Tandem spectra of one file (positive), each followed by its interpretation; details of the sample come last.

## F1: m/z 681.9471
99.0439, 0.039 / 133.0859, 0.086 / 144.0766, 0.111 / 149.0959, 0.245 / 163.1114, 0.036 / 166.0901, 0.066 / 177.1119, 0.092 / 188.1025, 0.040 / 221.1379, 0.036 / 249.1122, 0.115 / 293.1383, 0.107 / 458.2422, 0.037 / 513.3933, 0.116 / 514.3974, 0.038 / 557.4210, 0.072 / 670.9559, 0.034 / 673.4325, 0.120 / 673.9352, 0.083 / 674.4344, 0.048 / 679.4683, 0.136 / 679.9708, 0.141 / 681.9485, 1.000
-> Fragments with one fitting formula: 133.0859 C6H13O3+. Often a marker: 133.0859 (polyethylene glycol unit); isomers are possible. RT 734 s.

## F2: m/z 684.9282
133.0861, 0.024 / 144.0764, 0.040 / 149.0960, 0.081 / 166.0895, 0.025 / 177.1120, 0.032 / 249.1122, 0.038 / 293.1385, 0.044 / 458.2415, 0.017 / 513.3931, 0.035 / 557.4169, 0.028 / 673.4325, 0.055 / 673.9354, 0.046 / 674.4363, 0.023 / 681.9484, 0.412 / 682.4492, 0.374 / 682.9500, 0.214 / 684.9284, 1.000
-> Fragments with one fitting formula: 149.0960 C10H13O+, 133.0861 C6H13O3+. RT 735 s.

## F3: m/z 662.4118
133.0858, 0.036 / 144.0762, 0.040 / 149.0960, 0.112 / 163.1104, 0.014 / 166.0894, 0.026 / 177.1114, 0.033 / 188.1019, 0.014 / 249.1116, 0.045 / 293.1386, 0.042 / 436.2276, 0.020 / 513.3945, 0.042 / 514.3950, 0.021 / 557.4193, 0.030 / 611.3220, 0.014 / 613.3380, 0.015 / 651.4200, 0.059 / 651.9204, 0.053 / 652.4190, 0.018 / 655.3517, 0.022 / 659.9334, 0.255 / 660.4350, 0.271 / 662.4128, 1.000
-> Fragments with one fitting formula: 149.0960 C10H13O+, 144.0762 C5H10N3O2+, 133.0858 C6H13O3+. RT 735 s.

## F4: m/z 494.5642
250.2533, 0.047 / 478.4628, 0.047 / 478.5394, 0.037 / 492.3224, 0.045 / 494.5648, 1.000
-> Best ion formula, uncertain: C34H72N+. A better scan would help confirm this. RT 737 s.

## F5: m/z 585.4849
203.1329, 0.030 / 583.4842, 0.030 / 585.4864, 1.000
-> The ion is C36H66NaO4+. This ion alone may not settle the call. RT 739 s.

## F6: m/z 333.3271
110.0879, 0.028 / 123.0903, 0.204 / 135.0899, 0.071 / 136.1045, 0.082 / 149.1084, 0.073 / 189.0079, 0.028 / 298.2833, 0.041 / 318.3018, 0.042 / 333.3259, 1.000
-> The ion is C22H41N2+. A better scan would help confirm this. RT 743 s.

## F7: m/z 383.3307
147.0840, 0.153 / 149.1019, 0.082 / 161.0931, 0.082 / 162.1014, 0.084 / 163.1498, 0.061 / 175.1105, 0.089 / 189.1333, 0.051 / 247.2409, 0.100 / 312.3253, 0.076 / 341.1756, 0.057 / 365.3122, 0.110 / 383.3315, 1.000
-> Best ion formula, uncertain: C27H43O+. A better scan would help confirm this. RT 745 s.

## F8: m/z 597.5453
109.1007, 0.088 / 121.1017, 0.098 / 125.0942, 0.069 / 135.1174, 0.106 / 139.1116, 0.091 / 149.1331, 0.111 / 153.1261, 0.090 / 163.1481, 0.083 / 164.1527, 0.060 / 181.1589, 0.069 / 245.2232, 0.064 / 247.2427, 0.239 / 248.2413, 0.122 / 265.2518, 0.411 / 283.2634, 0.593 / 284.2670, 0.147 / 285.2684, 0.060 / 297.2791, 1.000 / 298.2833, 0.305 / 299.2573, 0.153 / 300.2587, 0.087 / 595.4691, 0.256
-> C37H73O5+; most likely C37H72O5 as [M+H]+. No structure assigned. Class: Fatty Acyls. Estimated probability 0.89. RT 752 s.
Structure candidates for C37H72O5 [M+H]+, most likely first: (18-methoxy-18-oxooctadecan-7-yl) 12-hydroxyoctadecanoate, CCCCCCC(O)CCCCCCCCCCC(=O)OC(CCCCCC)CCCCCCCCCCC(=O)OC (10%); CCCCCCCCC(CCCCCCCCC(=O)OC)OC(=O)CCCCCCCCCCC(O)CCCCCC (in silico) (3%); something else (87%)
Peak formulas, by exact mass: 299.2573 = C18H35O3+; 297.2791 = C19H37O2+; 283.2634 = C18H35O2+; 265.2518 = C18H33O+; 247.2427 = C18H31+; 181.1589 = C12H21O+; 163.1481 = C12H19+; 153.1261 = C10H17O+; 149.1331 = C11H17+; 139.1116 = C9H15O+; 135.1174 = C10H15+; 121.1017 = C9H13+; 109.1007 = C8H13+

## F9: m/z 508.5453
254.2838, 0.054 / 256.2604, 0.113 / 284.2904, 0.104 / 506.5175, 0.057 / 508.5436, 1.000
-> Best ion formula, uncertain: C34H70NO+. RT 753 s.

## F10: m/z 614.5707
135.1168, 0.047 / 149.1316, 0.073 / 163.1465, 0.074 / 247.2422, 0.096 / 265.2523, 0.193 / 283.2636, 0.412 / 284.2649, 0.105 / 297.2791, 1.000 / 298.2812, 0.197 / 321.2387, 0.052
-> [M+NH4]+ of C37H72O5; a weak lead is (18-methoxy-18-oxooctadecan-7-yl) 12-hydroxyoctadecanoate, CCCCCCC(O)CCCCCCCCCCC(=O)OC(CCCCCC)CCCCCCCCCCC(=O)OC or something close to it. Estimated probability 0.52. RT 758 s.
Structure candidates for C37H72O5 [M+NH4]+, most likely first: (18-methoxy-18-oxooctadecan-7-yl) 12-hydroxyoctadecanoate, CCCCCCC(O)CCCCCCCCCCC(=O)OC(CCCCCC)CCCCCCCCCCC(=O)OC (18%); something else (82%)
Peak formulas, by exact mass: 297.2791 = C19H37O2+; 283.2636 = C18H35O2+; 265.2523 = C18H33O+; 247.2422 = C18H31+; 149.1316 = C11H17+; 135.1168 = C10H15+

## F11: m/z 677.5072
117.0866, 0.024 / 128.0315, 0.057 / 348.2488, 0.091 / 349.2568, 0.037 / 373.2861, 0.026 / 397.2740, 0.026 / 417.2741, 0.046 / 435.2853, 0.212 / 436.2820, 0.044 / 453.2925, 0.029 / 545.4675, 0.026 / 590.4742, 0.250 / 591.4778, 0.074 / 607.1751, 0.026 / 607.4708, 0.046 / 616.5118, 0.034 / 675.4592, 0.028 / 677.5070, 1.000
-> Best ion formula, uncertain: C37H70N2NaO7+. A better scan would help confirm this. RT 765 s.

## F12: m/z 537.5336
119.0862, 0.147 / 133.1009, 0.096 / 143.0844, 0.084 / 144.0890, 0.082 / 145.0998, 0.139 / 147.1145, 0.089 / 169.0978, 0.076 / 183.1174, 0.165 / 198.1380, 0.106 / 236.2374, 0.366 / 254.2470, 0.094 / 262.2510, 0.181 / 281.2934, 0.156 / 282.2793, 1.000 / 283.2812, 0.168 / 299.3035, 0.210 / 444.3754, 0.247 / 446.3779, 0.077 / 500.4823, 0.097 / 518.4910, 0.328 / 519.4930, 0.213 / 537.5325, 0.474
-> Best ion formula, uncertain: C34H69N2O2+. A better scan would help confirm this. Estimated probability 0.74. RT 766 s.
Structure candidates for C34H68N2O2 [M+H]+, most likely first: N-[2-(hexadecanoylamino)ethyl]hexadecanamide, CCCCCCCCCCCCCCCC(=O)NCCNC(=O)CCCCCCCCCCCCCCC (41%); something else (59%)
Peak formulas, by exact mass: 537.5325 = precursor; 299.3035 = C18H39N2O+; 282.2793 = C18H36NO+; 281.2934 = C18H37N2+; 262.2510 = C18H32N+; 254.2470 = C16H32NO+; 236.2374 = C16H30N+; 143.0844 = C11H11+; 133.1009 = C10H13+; 119.0862 = C9H11+

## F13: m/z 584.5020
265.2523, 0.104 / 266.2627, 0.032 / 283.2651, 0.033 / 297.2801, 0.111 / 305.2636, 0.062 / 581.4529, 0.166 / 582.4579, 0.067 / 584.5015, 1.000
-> The ion is C36H67NNaO3+. This ion alone may not settle the call. RT 776 s.

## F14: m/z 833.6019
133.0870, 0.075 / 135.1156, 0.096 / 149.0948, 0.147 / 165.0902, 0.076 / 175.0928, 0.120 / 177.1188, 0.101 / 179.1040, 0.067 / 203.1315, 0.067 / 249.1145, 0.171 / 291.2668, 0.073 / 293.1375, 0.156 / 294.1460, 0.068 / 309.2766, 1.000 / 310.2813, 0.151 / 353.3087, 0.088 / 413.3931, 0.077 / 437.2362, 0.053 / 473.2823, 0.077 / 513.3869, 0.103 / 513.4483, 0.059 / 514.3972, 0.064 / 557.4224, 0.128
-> Best ion formula, uncertain: C44H86N2O10P+. Class: Glycerophospholipids. Estimated probability 0.76. RT 778 s.
Peak formulas, by exact mass: 513.4483 = C31H61O5+; 513.3869 = C28H53N2O6+; 309.2766 = C20H37O2+; 294.1460 = C12H25NO5P+; 293.1375 = C16H21O5+; 291.2668 = C20H35O+; 165.0902 = C10H13O2+; 149.0948 = C10H13O+; 135.1156 = C10H15+

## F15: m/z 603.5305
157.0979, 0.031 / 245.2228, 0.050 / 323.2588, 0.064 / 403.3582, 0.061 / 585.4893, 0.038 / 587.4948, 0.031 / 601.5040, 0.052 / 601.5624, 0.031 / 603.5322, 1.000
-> Best ion formula, uncertain: C37H72NaO4+. This ion alone may not settle the call. RT 782 s.

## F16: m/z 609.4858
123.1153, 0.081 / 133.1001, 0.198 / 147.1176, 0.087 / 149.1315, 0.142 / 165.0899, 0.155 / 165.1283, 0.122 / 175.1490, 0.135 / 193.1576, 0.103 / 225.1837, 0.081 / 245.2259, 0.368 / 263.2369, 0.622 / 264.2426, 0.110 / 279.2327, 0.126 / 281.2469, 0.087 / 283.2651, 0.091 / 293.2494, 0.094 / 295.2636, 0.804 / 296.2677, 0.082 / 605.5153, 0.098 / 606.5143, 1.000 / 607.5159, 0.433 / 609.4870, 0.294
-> Fragments with one fitting formula: 149.1315 C11H17+, 133.1001 C10H13+. RT 782 s.

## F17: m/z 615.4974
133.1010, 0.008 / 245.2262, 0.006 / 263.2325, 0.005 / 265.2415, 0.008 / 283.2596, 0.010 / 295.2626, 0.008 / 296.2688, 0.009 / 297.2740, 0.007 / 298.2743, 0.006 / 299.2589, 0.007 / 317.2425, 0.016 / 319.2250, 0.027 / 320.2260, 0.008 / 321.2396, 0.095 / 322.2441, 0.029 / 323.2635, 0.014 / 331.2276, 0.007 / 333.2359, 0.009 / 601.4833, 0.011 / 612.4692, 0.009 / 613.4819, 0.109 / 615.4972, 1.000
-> Best ion formula, uncertain: C39H67O5+. A better scan would help confirm this. RT 783 s.

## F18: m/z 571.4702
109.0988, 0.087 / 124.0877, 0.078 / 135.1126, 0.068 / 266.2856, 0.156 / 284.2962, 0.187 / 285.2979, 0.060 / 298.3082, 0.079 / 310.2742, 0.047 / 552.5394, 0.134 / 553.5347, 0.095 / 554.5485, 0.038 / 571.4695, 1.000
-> The ion is C35H64NaO4+. This ion alone may not settle the call. RT 797 s.

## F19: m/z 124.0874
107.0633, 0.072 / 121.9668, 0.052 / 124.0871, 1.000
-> Best ion formula, uncertain: C6H10N3+. A better scan would help confirm this. RT 806 s.

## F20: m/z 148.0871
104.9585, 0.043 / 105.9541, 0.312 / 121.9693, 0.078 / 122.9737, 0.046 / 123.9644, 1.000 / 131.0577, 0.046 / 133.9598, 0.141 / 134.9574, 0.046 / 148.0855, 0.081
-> Likely inorganic or metal-containing ion. Estimated probability 0.80. RT 813 s.

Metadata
Sample origin: Homo sapiens
MS platform: maXis
Study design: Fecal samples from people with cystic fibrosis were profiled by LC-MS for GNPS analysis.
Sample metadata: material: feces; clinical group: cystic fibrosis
Title: CF Fecal study
MassIVE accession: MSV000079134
